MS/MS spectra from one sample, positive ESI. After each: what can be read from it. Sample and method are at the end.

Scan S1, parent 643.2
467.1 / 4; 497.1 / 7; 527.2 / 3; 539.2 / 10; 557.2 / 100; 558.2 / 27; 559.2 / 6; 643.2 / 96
[M+Na]+ of C30H36O14; a weak lead is COc1cc(C2Oc3c(OC)cc(C=CC(=O)OCC4OC(OC(C)(C)C(=O)O)C(O)C(O)C4O)cc3C2CO)ccc1O or something close to it. Likely class: 2-arylbenzofuran flavonoids. Elutes at 2.6 min.
Structure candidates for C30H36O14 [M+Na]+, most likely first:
  0.59 COc1cc(C2Oc3c(OC)cc(C=CC(=O)OCC4OC(OC(C)(C)C(=O)O)C(O)C(O)C4O)cc3C2CO)ccc1O
  0.41 something else

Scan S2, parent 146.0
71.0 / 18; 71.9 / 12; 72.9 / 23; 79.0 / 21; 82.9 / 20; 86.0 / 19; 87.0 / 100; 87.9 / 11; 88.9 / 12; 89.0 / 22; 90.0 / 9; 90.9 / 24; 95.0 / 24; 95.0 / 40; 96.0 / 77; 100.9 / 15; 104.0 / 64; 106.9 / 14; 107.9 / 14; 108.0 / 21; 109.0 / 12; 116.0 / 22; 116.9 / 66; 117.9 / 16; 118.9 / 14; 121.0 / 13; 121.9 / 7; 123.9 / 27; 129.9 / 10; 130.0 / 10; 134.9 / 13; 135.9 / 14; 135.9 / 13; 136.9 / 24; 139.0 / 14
Likely inorganic or metal-containing ion. A better scan would help confirm this. Elutes at 2.7 min.

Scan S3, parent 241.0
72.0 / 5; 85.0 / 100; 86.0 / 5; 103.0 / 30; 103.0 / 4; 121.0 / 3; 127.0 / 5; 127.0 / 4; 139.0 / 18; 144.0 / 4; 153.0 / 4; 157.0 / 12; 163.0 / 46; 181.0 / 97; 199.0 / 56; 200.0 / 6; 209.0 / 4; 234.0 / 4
Likely inorganic or metal-containing ion. Elutes at 2.8 min.

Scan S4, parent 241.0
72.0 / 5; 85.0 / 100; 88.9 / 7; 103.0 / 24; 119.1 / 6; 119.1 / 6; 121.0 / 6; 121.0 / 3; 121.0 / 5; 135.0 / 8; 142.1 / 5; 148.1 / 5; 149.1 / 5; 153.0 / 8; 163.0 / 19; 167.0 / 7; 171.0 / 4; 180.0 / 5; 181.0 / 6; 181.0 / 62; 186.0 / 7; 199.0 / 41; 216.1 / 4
Likely inorganic or metal-containing ion. A better scan would help confirm this. Elutes at 2.8 min.

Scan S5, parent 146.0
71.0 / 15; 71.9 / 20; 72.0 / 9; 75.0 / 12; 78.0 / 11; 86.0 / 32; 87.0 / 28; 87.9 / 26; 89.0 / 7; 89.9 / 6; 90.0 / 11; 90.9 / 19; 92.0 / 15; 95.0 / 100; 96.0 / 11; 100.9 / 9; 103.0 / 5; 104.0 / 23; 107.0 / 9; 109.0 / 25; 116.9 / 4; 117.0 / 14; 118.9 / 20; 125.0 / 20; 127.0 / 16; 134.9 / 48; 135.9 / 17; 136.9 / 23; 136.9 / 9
Likely inorganic or metal-containing ion. A better scan would help confirm this. Elutes at 3.0 min.

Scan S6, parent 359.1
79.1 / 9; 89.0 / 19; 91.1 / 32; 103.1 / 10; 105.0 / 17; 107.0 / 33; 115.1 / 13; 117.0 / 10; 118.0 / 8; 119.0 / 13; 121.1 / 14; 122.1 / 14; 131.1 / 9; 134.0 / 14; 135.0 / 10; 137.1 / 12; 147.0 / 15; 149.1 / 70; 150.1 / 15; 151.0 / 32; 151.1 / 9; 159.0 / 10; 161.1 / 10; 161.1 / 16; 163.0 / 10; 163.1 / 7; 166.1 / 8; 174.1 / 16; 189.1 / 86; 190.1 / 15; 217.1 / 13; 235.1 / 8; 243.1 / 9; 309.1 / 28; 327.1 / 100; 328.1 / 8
Tentative composition C20H23O6+. Elutes at 3.0 min.

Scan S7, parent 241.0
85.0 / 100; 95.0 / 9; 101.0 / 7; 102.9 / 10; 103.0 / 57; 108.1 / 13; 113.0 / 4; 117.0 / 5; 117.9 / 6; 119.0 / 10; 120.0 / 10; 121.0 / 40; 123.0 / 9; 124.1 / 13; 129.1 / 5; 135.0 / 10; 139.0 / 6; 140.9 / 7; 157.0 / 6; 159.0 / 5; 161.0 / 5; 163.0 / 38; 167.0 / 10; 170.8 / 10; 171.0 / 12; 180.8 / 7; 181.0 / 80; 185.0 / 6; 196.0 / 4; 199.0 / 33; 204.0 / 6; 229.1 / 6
Likely inorganic or metal-containing ion. Elutes at 3.0 min.

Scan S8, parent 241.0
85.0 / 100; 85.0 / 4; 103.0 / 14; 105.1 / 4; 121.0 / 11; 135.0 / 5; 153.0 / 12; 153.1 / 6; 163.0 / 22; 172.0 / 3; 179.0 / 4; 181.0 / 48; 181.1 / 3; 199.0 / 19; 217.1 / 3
Likely inorganic or metal-containing ion. Elutes at 3.1 min.

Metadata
Mass spectrometer: Maxis II HD Bruker q-TOF
Sample: run type: standard
Study: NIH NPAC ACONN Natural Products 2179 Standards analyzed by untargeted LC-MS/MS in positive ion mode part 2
